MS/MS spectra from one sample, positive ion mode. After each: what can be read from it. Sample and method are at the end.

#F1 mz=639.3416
166.088/2.57 170.081/2.24 180.103/3.50 [C10H14NO2+] 344.175/1.44 345.184/50.73 346.186/10.12 347.186/1.75 470.268/61.82 471.271/17.44 472.273/2.74 514.258/42.70 515.260/13.93 516.263/3.27 639.343/100.00 [precursor]
What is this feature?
Tentative composition C34H47N4O8+. (p = 0.66). tR 302 s.

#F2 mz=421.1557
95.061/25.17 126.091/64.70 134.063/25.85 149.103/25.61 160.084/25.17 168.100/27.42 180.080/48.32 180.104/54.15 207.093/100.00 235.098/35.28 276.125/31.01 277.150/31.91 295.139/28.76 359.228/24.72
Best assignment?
Tentatively Losartan Carboxaldehyde, CCCCc1nc(Cl)c(C=O)n1Cc1ccc(-c2ccccc2-c2nn[nH]n2)cc1 (C22H21ClN6O, [M+H]+). tR 305 s.

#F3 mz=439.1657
169.053/3.59 178.078/2.44 180.082/8.40 [C13H10N+] 180.101/3.87 190.066/3.06 192.080/13.56 [C14H10N+] 205.076/3.83 206.085/8.48 207.093/100.00 208.095/15.43 235.098/7.18 258.104/2.01 375.138/2.28 377.132/2.33
Identity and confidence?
Tentatively CC(O)CCc1nc(Cl)c(CO)n1Cc1ccc(-c2ccccc2-c2nn[nH]n2)cc1 or a related isomer (C22H23ClN6O2, [M+H]+). (p = 0.52). tR 307 s.
Ranked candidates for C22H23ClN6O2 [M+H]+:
- CC(O)CCc1nc(Cl)c(CO)n1Cc1ccc(-c2ccccc2-c2nn[nH]n2)cc1, p=0.28
- CCCC(O)c1nc(Cl)c(CO)n1Cc1ccc(-c2ccccc2-c2nn[nH]n2)cc1, p=0.06
- something else, p=0.66

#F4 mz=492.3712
128.071/8.31 [C6H10NO2+] 140.107/2.04 147.117/2.53 166.087/2.02 175.075/2.21 180.104/10.44 259.099/3.96 265.083/2.13 281.227/2.40 299.236/2.27 456.347/2.33 474.360/100.00 [C29H48NO4+] 475.363/32.45 476.369/6.63
Annotation?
C29H50NO5+; most likely C29H49NO5 as [M+H]+. No structure assigned. Class: Steroids and steroid derivatives. (p = 0.88). tR 309 s.

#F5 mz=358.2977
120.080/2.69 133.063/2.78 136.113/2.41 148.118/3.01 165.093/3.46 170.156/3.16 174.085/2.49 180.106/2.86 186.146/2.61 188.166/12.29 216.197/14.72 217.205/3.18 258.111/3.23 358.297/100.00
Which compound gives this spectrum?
Fragments with one fitting formula: 136.113 C9H14N+, 120.080 C8H10N+. Often a marker: 120.080 (phenylalanine immonium); isomers are possible. Candidate ion formulas, none certain: C20H40NO4+ (38% of fragment height). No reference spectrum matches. tR 310 s.

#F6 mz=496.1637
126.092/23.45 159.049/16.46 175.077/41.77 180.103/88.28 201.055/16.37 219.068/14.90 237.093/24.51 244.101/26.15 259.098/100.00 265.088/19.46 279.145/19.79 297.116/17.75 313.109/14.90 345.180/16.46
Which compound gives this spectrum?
Fragments with one fitting formula: 126.092 C7H12NO+. No formula scored well. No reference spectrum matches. tR 311 s.

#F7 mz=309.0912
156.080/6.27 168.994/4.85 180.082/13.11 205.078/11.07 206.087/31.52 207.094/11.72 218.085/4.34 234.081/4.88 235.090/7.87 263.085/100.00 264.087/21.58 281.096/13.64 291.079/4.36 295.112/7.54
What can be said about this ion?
Precursor loses CO to 281.096, CH2O2 to 263.085. Candidate ion formulas, none certain: C14H17N2O4S+ (76% of fragment height). The first would be C14H16N2O4S as [M+H]+. Under C14H17N2O4S+: fragments: 291.079 C14H15N2O3S+, 281.096 C13H17N2O3S+, 263.085 C13H15N2O2S+, 235.090 C12H15N2OS+, 207.094 C11H15N2S+, 205.078 C11H13N2S+, 156.080 C11H10N+. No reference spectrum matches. tR 316 s.

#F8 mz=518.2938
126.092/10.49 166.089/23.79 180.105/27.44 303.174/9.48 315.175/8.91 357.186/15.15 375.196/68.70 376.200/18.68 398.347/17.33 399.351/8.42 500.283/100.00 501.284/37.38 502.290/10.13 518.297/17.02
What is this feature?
Precursor loses H2O to 500.283. Fragments with one fitting formula: 126.092 C7H12NO+. No formula scored well. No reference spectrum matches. tR 318 s.

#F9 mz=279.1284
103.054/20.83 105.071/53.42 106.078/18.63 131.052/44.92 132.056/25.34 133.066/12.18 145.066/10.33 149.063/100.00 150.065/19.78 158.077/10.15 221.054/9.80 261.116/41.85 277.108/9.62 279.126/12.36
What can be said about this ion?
Precursor loses H2O to 261.116. Candidate ion formulas, none certain: C13H19N4OS+ (89% of fragment height). The first would be C13H18N4OS as [M+H]+. Under C13H19N4OS+: fragments: 261.116 C13H17N4S+, 145.066 C10H9O+, 133.066 C9H9O+, 132.056 C7H6N3+, 131.052 C6H11OS+, 105.071 C8H9+, 103.054 C8H7+. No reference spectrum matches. tR 320 s.

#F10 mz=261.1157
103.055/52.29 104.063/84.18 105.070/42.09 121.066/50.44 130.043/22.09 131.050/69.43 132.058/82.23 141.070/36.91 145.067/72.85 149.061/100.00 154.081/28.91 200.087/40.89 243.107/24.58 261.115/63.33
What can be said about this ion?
Fragments with one fitting formula: 141.070 C11H9+, 105.070 C8H9+, 103.055 C8H7+. Candidate ion formulas, none certain: C12H21O4S+ (77% of fragment height). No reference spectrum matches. tR 326 s.

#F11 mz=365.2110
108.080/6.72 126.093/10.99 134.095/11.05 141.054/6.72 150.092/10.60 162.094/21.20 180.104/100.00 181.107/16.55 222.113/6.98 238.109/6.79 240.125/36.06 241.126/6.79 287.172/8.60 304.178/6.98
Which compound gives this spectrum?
Fragments with one fitting formula: 150.092 C9H12NO+, 108.080 C7H10N+. No formula scored well. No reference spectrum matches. tR 327 s.

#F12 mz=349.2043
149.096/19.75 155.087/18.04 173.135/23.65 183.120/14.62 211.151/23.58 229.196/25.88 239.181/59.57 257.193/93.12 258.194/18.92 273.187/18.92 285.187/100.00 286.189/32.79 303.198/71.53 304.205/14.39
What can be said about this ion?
Tentative composition C20H29O5+. A better scan would help confirm this. tR 328 s.

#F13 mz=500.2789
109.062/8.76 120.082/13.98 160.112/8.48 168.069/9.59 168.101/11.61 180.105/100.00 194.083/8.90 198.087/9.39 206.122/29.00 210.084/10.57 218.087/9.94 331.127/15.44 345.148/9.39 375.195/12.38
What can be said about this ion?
Fragments with one fitting formula: 160.112 C11H14N+, 120.082 C8H10N+. No formula scored well. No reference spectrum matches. tR 329 s.

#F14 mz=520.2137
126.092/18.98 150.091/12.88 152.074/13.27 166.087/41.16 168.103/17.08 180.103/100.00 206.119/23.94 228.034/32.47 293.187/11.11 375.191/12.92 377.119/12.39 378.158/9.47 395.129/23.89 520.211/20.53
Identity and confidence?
Fragments with one fitting formula: 166.087 C9H12NO2+, 126.092 C7H12NO+. No formula scored well. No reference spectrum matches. tR 332 s.

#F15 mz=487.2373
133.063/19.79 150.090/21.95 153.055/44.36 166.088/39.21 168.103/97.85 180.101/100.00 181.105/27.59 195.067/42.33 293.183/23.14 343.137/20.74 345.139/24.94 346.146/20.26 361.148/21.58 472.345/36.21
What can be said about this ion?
No formula scored well. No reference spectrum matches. tR 335 s.

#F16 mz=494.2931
108.081/31.84 [C7H10N+] 121.100/35.72 [C9H13+] 126.088/40.58 133.100/29.52 [C10H13+] 168.100/35.35 180.103/53.81 [C10H14NO2+] 187.150/36.11 189.131/27.76 [C10H21OS+] 203.091/53.22 [C9H15O5+] 396.327/98.05 [C27H42NO+] 397.331/33.40 414.335/100.00 [C27H44NO2+] 415.344/43.70 494.288/34.77 [precursor]
What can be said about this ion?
Tentative composition C27H44NO5S+. (p = 0.54). tR 335 s.

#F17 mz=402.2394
108.081/30.15 [C7H10N+] 126.092/57.91 [C7H12NO+] 166.086/62.70 [C9H12NO2+] 167.090/24.96 168.102/37.45 [C9H14NO2+] 175.123/21.28 [C11H15N2+] 180.102/100.00 [C10H14NO2+] 258.115/21.92 259.135/21.55 [C19H17N+•] 341.185/20.31 [C20H25N2O3+] 374.210/22.57 [C20H28N3O4+] 386.209/75.05 [C21H28N3O4+] 387.213/20.43 388.222/21.80 [C21H30N3O4+]
Which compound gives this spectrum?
Tentative composition C22H32N3O4+. (p = 0.65). tR 337 s.

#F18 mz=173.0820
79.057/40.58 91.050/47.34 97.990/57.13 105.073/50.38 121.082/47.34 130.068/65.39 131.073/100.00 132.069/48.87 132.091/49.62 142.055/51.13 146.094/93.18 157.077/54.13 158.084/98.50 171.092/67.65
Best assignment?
No formula scored well. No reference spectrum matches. tR 337 s.

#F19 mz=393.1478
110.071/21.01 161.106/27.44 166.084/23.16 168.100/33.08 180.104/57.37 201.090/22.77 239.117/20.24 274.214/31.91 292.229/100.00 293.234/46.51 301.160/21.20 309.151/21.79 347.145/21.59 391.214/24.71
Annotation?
Fragments with one fitting formula: 110.071 C5H8N3+. Often a marker: 110.071 (histidine immonium); isomers are possible. No formula scored well. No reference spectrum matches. tR 339 s.

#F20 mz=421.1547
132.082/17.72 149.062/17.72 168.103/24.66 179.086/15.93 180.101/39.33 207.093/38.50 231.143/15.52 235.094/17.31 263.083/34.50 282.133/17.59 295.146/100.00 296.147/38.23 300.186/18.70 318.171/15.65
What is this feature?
Tentative composition C22H22ClN6O+. A better scan would help confirm this. tR 339 s.

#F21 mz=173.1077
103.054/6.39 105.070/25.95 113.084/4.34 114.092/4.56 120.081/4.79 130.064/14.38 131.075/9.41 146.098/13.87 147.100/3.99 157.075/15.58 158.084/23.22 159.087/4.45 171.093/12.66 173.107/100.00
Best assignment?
Tentative composition C11H13N2+. A better scan would help confirm this. tR 340 s.

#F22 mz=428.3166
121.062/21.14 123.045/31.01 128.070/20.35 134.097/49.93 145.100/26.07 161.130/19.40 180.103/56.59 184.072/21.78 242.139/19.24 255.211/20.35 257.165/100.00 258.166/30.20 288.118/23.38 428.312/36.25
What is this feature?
Tentative composition C27H42NO3+. Some main peaks are unassigned, so the spectrum may be mixed. tR 340 s.

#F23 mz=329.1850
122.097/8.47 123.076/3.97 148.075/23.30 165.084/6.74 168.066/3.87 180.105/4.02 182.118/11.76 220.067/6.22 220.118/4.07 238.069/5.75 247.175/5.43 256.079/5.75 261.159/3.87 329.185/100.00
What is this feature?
Fragments with one fitting formula: 168.066 C8H10NO3+, 122.097 C8H12N+. No formula scored well. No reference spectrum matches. tR 344 s.

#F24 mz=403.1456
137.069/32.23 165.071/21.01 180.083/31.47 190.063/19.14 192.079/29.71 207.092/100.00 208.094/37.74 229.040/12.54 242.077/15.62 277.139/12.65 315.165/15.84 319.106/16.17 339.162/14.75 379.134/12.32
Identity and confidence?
No formula scored well. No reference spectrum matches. tR 346 s.

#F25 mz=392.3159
107.086/42.26 [C8H11+] 119.086/47.71 [C9H11+] 133.101/32.91 [C10H13+] 135.118/34.64 145.102/36.87 [C11H13+] 147.117/48.27 [C11H15+] 149.132/43.24 [C11H17+] 159.115/42.55 163.148/53.86 [C12H19+] 201.162/38.23 247.168/46.58 [C16H23O2+] 355.263/100.00 357.279/81.74 [C24H37O2+] 358.282/41.02
Best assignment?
Tentative composition C24H42NO3+. A better scan would help confirm this. (p = 0.74). tR 348 s.

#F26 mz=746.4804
157.133/25.98 [C8H17N2O+] 166.087/25.85 [C9H12NO2+] 180.102/51.46 [C10H14NO2+] 185.128/66.75 [C9H17N2O2+] 239.171/18.91 [C8H23N4O4+] 284.196/100.00 [C14H26N3O3+] 285.200/25.17 293.188/22.44 303.168/18.91 326.242/21.07 344.173/19.81 369.287/33.84 [C19H37N4O3+] 397.282/80.08 470.270/21.98 [C20H36N7O6+]
Which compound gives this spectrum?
Tentative composition C38H64N7O8+. (p = 0.67). tR 351 s.
Ranked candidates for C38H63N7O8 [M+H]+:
- CCC(C)C(NC(=O)C(CC(C)C)NC(=O)C(NC(=O)C(CC(C)C)NC(=O)C(C)N)C(C)C)C(=O)NC(C)C(=O)NC(Cc1ccccc1)C(=O)O, p=0.21
- something else, p=0.79

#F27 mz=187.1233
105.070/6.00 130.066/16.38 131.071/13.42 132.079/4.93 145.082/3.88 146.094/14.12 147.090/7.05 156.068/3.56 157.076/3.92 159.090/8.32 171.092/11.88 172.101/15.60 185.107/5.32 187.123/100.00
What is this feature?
Tentative composition C12H15N2+. A better scan would help confirm this. tR 351 s.

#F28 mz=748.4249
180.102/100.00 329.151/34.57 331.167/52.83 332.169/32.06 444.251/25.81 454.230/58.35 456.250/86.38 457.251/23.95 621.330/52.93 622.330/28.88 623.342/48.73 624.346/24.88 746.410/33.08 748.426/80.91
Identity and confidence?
Candidate ion formulas, none certain: C38H63NNaO12+ (93% of fragment height). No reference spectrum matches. tR 355 s.

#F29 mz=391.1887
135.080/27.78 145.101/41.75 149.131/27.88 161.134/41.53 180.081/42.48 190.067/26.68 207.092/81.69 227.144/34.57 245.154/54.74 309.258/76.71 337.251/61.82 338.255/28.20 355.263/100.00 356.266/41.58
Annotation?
Fragments with one fitting formula: 145.101 C11H13+. No formula scored well. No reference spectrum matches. tR 357 s.

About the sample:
Species: Homo sapiens
Instrument: maXis
Study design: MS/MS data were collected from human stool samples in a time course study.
Material: stool
Method: maXis instrument, MS/MS
Project: Human Stool Study from Human Stool
Repository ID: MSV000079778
